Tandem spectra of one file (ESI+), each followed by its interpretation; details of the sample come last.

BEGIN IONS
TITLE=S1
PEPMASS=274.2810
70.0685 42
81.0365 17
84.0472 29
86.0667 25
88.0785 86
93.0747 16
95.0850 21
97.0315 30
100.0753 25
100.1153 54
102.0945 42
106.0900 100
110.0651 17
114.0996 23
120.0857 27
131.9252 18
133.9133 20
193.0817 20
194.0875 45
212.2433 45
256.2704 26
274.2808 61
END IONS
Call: Precursor loses H2O to 256.2704. Retention 63 s.

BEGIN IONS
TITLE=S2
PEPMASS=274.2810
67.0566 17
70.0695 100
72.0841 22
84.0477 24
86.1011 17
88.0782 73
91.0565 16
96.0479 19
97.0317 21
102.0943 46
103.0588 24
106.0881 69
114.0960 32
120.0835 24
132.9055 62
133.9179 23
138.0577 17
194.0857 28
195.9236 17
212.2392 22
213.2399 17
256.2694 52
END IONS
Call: Precursor loses H2O to 256.2694. Retention 63 s.

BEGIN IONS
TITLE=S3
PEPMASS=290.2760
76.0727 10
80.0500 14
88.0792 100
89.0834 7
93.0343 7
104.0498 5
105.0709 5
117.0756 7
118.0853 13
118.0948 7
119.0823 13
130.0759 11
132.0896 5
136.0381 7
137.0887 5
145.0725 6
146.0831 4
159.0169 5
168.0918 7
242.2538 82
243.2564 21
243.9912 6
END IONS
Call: By mass alone: 80.0500 C5H6N+. Retention 70 s.

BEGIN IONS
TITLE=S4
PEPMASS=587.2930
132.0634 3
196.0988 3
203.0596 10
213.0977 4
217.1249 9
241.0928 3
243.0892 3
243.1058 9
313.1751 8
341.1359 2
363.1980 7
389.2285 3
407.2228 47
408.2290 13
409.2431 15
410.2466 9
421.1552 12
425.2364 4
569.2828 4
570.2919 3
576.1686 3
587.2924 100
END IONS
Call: Not annotated. Retention 71 s.

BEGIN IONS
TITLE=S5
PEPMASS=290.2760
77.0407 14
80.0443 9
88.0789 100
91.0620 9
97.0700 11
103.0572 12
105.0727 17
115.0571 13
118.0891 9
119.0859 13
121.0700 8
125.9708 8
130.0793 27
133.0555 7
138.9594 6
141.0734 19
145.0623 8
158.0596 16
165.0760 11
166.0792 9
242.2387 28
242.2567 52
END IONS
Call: Not annotated. Retention 72 s.

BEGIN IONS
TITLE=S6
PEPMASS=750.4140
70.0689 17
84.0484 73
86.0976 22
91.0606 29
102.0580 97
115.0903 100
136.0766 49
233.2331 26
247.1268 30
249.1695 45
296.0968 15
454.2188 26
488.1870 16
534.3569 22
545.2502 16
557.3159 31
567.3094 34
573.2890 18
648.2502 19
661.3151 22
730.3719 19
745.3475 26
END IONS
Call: By mass alone: 136.0766 C8H10NO+, 86.0976 C5H12N+. Possible markers: 136.0766 (tyrosine immonium), 86.0976 (leucine or isoleucine immonium). Retention 76 s.

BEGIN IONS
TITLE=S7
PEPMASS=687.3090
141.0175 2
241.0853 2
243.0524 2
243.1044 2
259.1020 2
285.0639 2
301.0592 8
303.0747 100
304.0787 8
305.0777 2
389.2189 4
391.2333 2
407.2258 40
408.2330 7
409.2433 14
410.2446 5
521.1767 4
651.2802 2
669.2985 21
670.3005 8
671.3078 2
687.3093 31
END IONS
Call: Precursor loses H2O to 669.2985. Ranked ion formulas (unconfirmed): C40H44N2NaO7+ 0.43. Retention 78 s.

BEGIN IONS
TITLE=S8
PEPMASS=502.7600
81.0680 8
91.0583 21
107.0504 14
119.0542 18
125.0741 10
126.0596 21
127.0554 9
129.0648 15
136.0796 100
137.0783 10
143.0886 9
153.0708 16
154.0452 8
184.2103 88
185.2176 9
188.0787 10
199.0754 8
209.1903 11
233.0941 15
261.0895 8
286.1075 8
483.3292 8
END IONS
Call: By mass alone: 127.0554 C10H7+, 107.0504 C7H7O+. Retention 78 s.

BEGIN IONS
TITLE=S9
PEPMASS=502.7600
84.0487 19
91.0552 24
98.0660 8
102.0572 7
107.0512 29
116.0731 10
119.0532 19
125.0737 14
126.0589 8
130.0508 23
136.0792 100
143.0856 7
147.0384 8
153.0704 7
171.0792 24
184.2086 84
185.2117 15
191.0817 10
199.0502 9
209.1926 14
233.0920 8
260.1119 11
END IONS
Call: By mass alone: 130.0508 C5H8NO3+, 91.0552 C7H7+. Possible markers: 91.0552 (benzyl or tropylium). Retention 78 s.

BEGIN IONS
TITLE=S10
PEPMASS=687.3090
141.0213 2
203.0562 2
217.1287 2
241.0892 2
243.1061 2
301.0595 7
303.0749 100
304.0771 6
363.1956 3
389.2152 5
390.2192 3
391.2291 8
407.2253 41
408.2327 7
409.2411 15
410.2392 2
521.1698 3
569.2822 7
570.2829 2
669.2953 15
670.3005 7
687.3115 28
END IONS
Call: Precursor loses H2O to 669.2953. Ranked ion formulas (unconfirmed): C40H44N2NaO7+ 0.14; C37H43N4O9+ 0.11. Retention 79 s.

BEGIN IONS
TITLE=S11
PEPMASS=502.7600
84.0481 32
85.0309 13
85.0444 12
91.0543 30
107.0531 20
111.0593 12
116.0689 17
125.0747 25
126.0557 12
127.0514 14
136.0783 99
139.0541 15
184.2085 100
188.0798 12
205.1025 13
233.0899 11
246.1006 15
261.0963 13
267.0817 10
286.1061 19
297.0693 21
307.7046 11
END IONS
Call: By mass alone: 127.0514 C5H7N2O2+, 126.0557 C6H8NO2+, 91.0543 C7H7+. Possible markers: 91.0543 (benzyl or tropylium). Retention 79 s.

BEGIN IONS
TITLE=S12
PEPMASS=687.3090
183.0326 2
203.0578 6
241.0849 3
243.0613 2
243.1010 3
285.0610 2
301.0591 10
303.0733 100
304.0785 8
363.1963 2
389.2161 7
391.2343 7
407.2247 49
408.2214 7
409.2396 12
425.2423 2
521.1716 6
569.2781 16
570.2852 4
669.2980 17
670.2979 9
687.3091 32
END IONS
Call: [M+Na]+ of C34H48O13; a weak lead is CC1CCCC=CC=CC(O)CC(O)CC=CC=CC(OC2OC(COC(=O)CCC(=O)O)C(O)C(O)C2O)CC=CC=CC(=O)O1 or something close to it. (p = 0.52). Retention 79 s.
Structure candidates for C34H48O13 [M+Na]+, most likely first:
  0.26 CC1CCCC=CC=CC(O)CC(O)CC=CC=CC(OC2OC(COC(=O)CCC(=O)O)C(O)C(O)C2O)CC=CC=CC(=O)O1
  0.04 Macrolactin W, CC1CCCC=CC=CC(O)CC(O)CC=CC=CC(OC(=O)CCC(=O)OC2OC(CO)C(O)C(O)C2O)CC=CC=CC(=O)O1
  0.70 none of these
Assigned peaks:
  m/z 687.3091 C34H48NaO13+ (precursor)
  m/z 407.2247 C26H31O4+
  m/z 389.2161 C17H34NaO8+
  m/z 303.0733 C12H15O9+

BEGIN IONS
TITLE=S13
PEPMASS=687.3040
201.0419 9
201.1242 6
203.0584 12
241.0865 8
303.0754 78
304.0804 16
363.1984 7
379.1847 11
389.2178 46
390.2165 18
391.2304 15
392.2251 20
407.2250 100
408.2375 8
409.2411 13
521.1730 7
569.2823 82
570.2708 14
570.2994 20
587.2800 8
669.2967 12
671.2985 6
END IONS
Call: Best ion formula, uncertain: C34H48NaO13+. This scan alone may not settle the call. Retention 81 s.

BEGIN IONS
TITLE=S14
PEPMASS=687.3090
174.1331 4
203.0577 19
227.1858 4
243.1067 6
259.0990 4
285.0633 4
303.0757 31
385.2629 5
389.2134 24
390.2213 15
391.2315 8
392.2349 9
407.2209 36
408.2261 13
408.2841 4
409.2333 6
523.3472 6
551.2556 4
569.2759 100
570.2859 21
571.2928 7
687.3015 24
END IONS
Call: [M+Na]+ of C34H48O13; a weak lead is CC1CCCC=CC=CC(O)CC(O)CC=CC=CC(OC2OC(COC(=O)CCC(=O)O)C(O)C(O)C2O)CC=CC=CC(=O)O1 or something close to it. (p = 0.52). Retention 84 s.
Structure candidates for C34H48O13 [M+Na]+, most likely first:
  0.25 CC1CCCC=CC=CC(O)CC(O)CC=CC=CC(OC2OC(COC(=O)CCC(=O)O)C(O)C(O)C2O)CC=CC=CC(=O)O1
  0.04 Macrolactin W, CC1CCCC=CC=CC(O)CC(O)CC=CC=CC(OC(=O)CCC(=O)OC2OC(CO)C(O)C(O)C2O)CC=CC=CC(=O)O1
  0.71 none of these
Assigned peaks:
  m/z 687.3015 C34H48NaO13+ (precursor)
  m/z 407.2209 C24H32NaO4+
  m/z 391.2315 C17H36NaO8+
  m/z 390.2213 C26H30O3+•
  m/z 389.2134 C26H29O3+
  m/z 385.2629 C21H37O6+
  m/z 285.0633 C12H13O8+
  m/z 259.0990 C15H15O4+

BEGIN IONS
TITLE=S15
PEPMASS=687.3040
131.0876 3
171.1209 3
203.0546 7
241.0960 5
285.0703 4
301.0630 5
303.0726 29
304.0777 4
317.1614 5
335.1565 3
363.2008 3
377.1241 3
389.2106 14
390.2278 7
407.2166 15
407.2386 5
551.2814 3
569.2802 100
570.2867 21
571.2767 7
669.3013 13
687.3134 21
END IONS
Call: [M+Na]+ of C34H48O13; a weak lead is CC1CCCC=CC=CC(O)CC(O)CC=CC=CC(OC2OC(COC(=O)CCC(=O)O)C(O)C(O)C2O)CC=CC=CC(=O)O1 or something close to it. (p = 0.51). Retention 84 s.
Structure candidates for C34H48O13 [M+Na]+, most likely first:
  0.07 CC1CCCC=CC=CC(O)CC(O)CC=CC=CC(OC2OC(COC(=O)CCC(=O)O)C(O)C(O)C2O)CC=CC=CC(=O)O1
  0.03 Macrolactin W, CC1CCCC=CC=CC(O)CC(O)CC=CC=CC(OC(=O)CCC(=O)OC2OC(CO)C(O)C(O)C2O)CC=CC=CC(=O)O1
  0.90 none of these
Assigned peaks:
  m/z 569.2802 C32H41O9+
  m/z 389.2106 C24H30NaO3+
  m/z 317.1614 C15H25O7+
  m/z 303.0726 C12H15O9+
  m/z 203.0546 C6H12NaO6+

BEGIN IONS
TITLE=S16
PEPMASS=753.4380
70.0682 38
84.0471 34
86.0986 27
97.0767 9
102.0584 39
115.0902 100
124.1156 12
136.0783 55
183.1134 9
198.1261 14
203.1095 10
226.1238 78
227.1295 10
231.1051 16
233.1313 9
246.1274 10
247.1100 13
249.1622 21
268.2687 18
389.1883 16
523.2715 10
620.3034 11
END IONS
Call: By mass alone: 97.0767 C5H9N2+. Retention 88 s.

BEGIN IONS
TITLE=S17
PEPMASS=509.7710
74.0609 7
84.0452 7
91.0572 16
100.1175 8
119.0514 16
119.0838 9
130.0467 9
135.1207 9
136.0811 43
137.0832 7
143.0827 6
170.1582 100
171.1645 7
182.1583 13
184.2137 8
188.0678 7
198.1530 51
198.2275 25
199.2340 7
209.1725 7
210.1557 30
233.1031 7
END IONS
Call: By mass alone: 143.0827 C6H11N2O2+, 84.0452 C4H6NO+, 74.0609 C3H8NO+. Retention 92 s.

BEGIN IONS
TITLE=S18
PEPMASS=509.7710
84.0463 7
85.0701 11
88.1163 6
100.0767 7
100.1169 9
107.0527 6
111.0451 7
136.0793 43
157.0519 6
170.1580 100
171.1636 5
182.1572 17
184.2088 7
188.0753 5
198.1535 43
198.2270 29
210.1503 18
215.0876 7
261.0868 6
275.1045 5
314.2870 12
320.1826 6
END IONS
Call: By mass alone: 157.0519 C8H5N4+, 111.0451 C6H7O2+, 100.0767 C5H10NO+. Retention 93 s.

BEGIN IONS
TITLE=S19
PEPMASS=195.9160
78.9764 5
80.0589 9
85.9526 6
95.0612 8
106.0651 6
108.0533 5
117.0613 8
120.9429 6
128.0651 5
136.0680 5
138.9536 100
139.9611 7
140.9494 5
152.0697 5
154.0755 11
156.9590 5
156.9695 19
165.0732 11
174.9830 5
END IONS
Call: No confident match or formula. Retention 101 s.

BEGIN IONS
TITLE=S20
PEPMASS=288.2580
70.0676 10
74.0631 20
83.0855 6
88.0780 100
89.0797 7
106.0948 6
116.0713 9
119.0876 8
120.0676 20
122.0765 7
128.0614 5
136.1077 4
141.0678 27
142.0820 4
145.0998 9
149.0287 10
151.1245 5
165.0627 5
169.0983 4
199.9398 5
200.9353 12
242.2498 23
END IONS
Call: By mass alone: 83.0855 C6H11+. Retention 104 s.

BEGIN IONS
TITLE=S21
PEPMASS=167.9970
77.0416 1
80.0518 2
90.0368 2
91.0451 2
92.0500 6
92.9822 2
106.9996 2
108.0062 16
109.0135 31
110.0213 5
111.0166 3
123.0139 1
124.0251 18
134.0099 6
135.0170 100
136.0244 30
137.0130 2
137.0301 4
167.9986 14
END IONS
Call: Ranked ion formulas (unconfirmed): C3H6NO5S+ 0.69. Assuming C3H6NO5S+: peaks explained: 136.0244 C3H6NO5+, 134.0099 C3H4NO5+, 124.0251 C2H6NO5+, 109.0135 C2H5O5+. Retention 105 s.

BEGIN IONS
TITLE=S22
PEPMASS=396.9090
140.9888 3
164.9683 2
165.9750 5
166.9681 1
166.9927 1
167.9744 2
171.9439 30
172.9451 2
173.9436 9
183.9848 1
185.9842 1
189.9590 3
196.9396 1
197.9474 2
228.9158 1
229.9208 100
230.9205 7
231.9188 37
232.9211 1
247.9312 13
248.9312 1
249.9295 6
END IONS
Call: Likely inorganic or metal-containing ion. (p = 0.80). Retention 105 s.

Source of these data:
Organism: Bacillus velezensis and Rhizoctonia solani
MS platform: Xevo G2 Q-Tof
Preparation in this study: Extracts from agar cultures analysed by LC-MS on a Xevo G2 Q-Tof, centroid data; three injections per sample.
Treatment: co-culture with R. solani
Setting: co-culture zone, B. velezensis side
Title: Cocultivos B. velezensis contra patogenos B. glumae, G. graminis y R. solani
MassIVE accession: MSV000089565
